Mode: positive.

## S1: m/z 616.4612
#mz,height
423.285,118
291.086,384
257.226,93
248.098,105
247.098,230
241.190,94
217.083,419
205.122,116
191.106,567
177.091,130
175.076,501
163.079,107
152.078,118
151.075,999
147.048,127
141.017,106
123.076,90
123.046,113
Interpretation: [M+NH4]+ of C30H62O11; a weak lead is CCCCCCCCCCOCCOCCOCCOCCOCCOCCOCCOCCOCCOCCO or something close to it. This scan alone may not settle the call. Estimated probability 0.61. Eluted at 6.6 min.
Peaks: 257.226: C19H29+; 247.098: C14H15O4+; 205.122: C13H17O2+; 191.106: C12H15O2+; 177.091: C11H13O2+; 175.076: C11H11O2+; 151.075: C9H11O2+
Ranked candidates for C30H62O11 [M+NH4]+: CCCCCCCCCCOCCOCCOCCOCCOCCOCCOCCOCCOCCOCCO: 0.61; none of these: 0.39

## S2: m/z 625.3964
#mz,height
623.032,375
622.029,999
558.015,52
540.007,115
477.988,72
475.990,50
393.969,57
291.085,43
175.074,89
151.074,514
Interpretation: Best ion formula, uncertain: C34H57O10+. Another ion of the same compound would help confirm this. Much of the strong signal is not assigned to this ion. Eluted at 6.5 min.

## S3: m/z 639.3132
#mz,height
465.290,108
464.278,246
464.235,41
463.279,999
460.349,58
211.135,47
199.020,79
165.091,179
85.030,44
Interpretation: Best ion formula, uncertain: C34H48NaO10+. Estimated probability 0.60. Eluted at 6.6 min.
Peaks: 464.278: C26H40O7+•; 463.279: C28H40NaO4+; 199.020: C6H8NaO6+; 165.091: C10H13O2+

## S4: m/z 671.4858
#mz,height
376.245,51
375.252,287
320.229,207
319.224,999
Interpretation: Best ion formula, uncertain: C39H68NaO7+. Eluted at 7.3 min.
Peaks: 319.224: C18H32NaO3+

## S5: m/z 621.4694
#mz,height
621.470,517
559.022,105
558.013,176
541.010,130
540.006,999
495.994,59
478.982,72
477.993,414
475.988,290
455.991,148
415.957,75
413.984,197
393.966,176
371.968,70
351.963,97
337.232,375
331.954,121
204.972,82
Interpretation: Best ion formula, uncertain: C35H66NaO7+. This scan alone may not settle the call. Much of the strong signal is not assigned to this ion. Eluted at 8.4 min.

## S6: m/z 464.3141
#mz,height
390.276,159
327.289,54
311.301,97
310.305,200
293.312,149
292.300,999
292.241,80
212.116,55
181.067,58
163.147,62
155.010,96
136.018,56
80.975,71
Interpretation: A weak lead: LPE O-18:2, C23H46NO6P, [M+H]+. Estimated probability 0.52. Eluted at 6.9 min.
Peaks: 390.276: C20H41NO4P+ (loss of C3H6O2); 327.289: C20H39O3+; 292.300: C20H38N+; 163.147: C12H19+; 155.010: C3H8O5P+

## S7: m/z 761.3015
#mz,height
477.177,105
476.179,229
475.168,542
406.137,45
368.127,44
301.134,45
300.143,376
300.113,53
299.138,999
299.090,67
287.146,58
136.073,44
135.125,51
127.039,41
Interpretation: [M+H]+ of C39H44N4O12; a weak lead is Bilirubin glucuronide, C=CC1=C(C)C(=Cc2[nH]c(Cc3[nH]c(C=C4NC(=O)C(C)=C4C=C)c(C)c3CCC(=O)O)c(CCC(=O)OC3OC(C(=O)O)C(O)C(O)C3O)c2C)NC1=O or something close to it. Likely class: Tetrapyrroles and derivatives. Estimated probability 0.52. Eluted at 5.7 min.
Peaks: 476.179: C26H26N3O6+; 406.137: C22H20N3O5+; 368.127: C24H18NO3+; 300.113: C19H14N3O+; 299.138: C17H19N2O3+; 287.146: C9H23N2O8+; 127.039: C6H7O3+
Ranked candidates for C39H44N4O12 [M+H]+: Bilirubin glucuronide, C=CC1=C(C)C(=Cc2[nH]c(Cc3[nH]c(C=C4NC(=O)C(C)=C4C=C)c(C)c3CCC(=O)O)c(CCC(=O)OC3OC(C(=O)O)C(O)C(O)C3O)c2C)NC1=O: 0.23; mono(glucosyluronic acid)bilirubin, C=CC1=C(C)C(=Cc2[nH]c(Cc3[nH]c(C=C4NC(=O)C(C)=C4C=C)c(C)c3CCC(=O)OC3OC(C(=O)O)C(O)C(O)C3O)c(CCC(=O)O)c2C)NC1=O: 0.21; C=CC1=C(C)C(=Cc2[nH]c(Cc3[nH]c(C=C4NC(=O)C(C)=C4C=C)c(C)c3CCC(=O)O)c(CCC(=O)OC3C(O)C(O)OC(C(=O)O)C3O)c2C)NC1=O: 0.03; C=CC1=C(C)C(=Cc2[nH]c(Cc3[nH]c(C=C4NC(=O)C(C)=C4C=C)c(C)c3CCC(=O)O)c(CCC(=O)OC3C(O)OC(C(=O)O)C(O)C3O)c2C)NC1=O: 0.03; none of these: 0.50

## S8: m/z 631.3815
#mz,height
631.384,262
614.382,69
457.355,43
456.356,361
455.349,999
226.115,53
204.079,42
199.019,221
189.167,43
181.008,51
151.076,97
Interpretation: Likely formula C34H56O9 ([M+Na]+, ion C34H56NaO9+). Estimated probability 0.82. Eluted at 7.3 min.
Peaks: 631.384: C34H56NaO9+ (precursor); 455.349: C28H48NaO3+

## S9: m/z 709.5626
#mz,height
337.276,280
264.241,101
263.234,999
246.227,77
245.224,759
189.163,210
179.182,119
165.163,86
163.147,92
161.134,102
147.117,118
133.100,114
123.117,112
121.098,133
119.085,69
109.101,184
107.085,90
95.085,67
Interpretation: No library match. No confident formula. Small ions: 147.117 C11H15+, 133.100 C10H13+, 123.117 C9H15+, 119.085 C9H11+, 109.101 C8H13+, 107.085 C8H11+, 95.085 C7H11+. Eluted at 7.8 min.

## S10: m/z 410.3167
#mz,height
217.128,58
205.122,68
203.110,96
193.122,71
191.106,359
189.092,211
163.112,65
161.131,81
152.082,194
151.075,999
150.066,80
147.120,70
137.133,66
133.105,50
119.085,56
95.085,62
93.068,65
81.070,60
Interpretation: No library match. No confident formula. Small ions: 163.112 C11H15O+, 161.131 C12H17+, 137.133 C10H17+, 119.085 C9H11+, 95.085 C7H11+, 81.070 C6H9+. Eluted at 9.6 min.

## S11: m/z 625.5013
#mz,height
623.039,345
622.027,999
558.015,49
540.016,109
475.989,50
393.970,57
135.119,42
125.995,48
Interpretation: Best ion formula, uncertain: C37H69O7+. Another ion of the same compound would help confirm this. Much of the strong signal is not assigned to this ion. Eluted at 8.8 min.

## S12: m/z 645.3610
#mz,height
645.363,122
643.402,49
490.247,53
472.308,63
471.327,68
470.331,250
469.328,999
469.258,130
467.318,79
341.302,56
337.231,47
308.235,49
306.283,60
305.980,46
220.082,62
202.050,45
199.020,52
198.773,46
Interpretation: Likely formula C34H54O10 ([M+Na]+, ion C34H54NaO10+). This scan alone may not settle the call. Estimated probability 0.83. Eluted at 7.2 min.
Peaks: 645.363: C34H54NaO10+ (precursor); 469.328: C28H46NaO4+; 467.318: C23H47O9+; 199.020: C6H8NaO6+

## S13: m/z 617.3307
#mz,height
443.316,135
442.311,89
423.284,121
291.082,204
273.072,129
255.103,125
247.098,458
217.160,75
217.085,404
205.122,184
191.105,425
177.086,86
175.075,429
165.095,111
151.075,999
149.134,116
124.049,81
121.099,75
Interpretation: Best ion formula, uncertain: C34H49O10+. Another ion of the same compound would help confirm this. Estimated probability 0.73. Eluted at 6.6 min.
Peaks: 443.316: C28H43O4+; 217.085: C13H13O3+; 205.122: C13H17O2+; 175.075: C11H11O2+; 151.075: C9H11O2+

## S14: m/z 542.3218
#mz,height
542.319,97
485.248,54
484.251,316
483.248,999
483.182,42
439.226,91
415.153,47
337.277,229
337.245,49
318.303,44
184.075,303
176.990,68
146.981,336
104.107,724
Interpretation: Likely formula C26H50NO7P ([M+Na]+, ion C26H50NNaO7P+). Likely class: Glycerophospholipids. Estimated probability 0.97. Eluted at 6.4 min.
Peaks: 542.319: C26H50NNaO7P+ (precursor); 483.248: C23H41NaO7P+ (loss of C3H9N); 337.277: C24H35N+•; 184.075: C12H10NO+; 146.981: C2H5NaO4P+; 104.107: C5H14NO+

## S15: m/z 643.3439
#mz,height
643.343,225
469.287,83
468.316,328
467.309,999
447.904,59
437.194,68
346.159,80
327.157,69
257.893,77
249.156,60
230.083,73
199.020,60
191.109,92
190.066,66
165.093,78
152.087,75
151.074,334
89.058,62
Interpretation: Best ion formula, uncertain: C34H52NaO10+. This scan alone may not settle the call. Eluted at 6.0 min.

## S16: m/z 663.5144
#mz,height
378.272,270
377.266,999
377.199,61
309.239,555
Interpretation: Best ion formula, uncertain: C38H72NaO7+. Estimated probability 0.51. Eluted at 7.8 min.
Peaks: 377.266: C21H38NaO4+; 309.239: C17H34NaO3+

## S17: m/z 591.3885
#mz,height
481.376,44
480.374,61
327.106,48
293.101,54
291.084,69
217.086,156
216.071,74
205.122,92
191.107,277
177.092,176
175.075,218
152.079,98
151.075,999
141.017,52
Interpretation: Best ion formula, uncertain: C34H55O8+. Estimated probability 0.70. Eluted at 7.3 min.
Peaks: 327.106: C15H19O8+; 293.101: C15H17O6+; 217.086: C13H13O3+; 205.122: C13H17O2+; 191.107: C12H15O2+; 175.075: C11H11O2+; 151.075: C9H11O2+; 141.017: C6H5O4+

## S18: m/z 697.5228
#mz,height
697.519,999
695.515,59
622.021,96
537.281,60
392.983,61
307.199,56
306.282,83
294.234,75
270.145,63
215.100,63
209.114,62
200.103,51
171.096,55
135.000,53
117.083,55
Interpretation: Best ion formula, uncertain: C37H75N2NaO6P+. Another ion of the same compound would help confirm this. Eluted at 7.5 min.

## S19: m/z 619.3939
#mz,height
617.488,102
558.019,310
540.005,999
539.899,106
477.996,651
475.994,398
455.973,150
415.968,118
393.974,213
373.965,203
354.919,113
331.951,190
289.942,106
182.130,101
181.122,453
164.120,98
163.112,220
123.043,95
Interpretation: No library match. No confident formula. Small ions: 163.112 C11H15O+. Eluted at 9.2 min.

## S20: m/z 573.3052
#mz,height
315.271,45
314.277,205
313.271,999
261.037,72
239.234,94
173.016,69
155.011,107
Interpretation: Likely the lipid LPI 16:0 (C25H49O12P, [M+H]+). Estimated probability 0.87. Eluted at 6.3 min.
Peaks: 313.271: C19H37O3+; 155.011: C3H8O5P+

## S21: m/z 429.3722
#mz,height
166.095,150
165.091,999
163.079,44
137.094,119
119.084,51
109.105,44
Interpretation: Best ion formula, uncertain: C29H49O2+. This scan alone may not settle the call. Estimated probability 0.72. Eluted at 7.5 min.
Peaks: 165.091: C10H13O2+

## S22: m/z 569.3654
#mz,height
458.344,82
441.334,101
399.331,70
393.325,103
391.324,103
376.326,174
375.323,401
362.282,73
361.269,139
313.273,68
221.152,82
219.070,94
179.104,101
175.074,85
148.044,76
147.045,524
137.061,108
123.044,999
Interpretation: Likely formula C31H52O9 ([M+H]+, ion C31H53O9+). This scan alone may not settle the call. Estimated probability 0.88. Eluted at 7.1 min.
Peaks: 441.334: C29H45O3+; 375.323: C25H43O2+; 313.273: C19H37O3+; 221.152: C14H21O2+; 175.074: C11H11O2+; 147.045: C9H7O2+; 123.044: C7H7O2+

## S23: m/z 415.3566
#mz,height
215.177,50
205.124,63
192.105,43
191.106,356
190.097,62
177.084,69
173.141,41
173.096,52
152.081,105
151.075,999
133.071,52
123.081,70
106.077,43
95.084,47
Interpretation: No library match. Formula candidates: C28H47O2+ (score 0.82, explains 48%). Under C28H47O2+: peaks explained: 191.106 C12H15O2+, 173.096 C12H13O+, 151.075 C9H11O2+, 123.081 C8H11O+, 95.084 C7H11+. Eluted at 7.3 min.

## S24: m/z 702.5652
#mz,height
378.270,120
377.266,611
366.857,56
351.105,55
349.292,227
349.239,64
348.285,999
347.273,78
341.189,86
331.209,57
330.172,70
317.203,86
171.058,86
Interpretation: Best ion formula, uncertain: C43H76NO6+. This scan alone may not settle the call. Estimated probability 0.77. Eluted at 7.9 min.
Peaks: 377.266: C23H37O4+; 347.273: C26H35+; 341.189: C25H25O+; 331.209: C17H31O6+

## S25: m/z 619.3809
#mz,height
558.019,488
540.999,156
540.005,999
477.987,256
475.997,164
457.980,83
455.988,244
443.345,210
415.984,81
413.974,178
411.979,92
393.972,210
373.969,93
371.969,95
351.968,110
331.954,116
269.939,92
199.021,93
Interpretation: Best ion formula, uncertain: C35H55O9+. This scan alone may not settle the call. Much of the strong signal is not assigned to this ion. Eluted at 7.6 min.

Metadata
Source: Mus musculus
MS platform: maXis
Preparation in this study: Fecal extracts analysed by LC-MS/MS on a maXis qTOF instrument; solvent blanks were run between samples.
Material: feces
Time: 48 hours
Treatment: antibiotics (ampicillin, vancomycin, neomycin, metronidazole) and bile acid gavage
Method: maXis qTOF, LC-MS/MS
Study: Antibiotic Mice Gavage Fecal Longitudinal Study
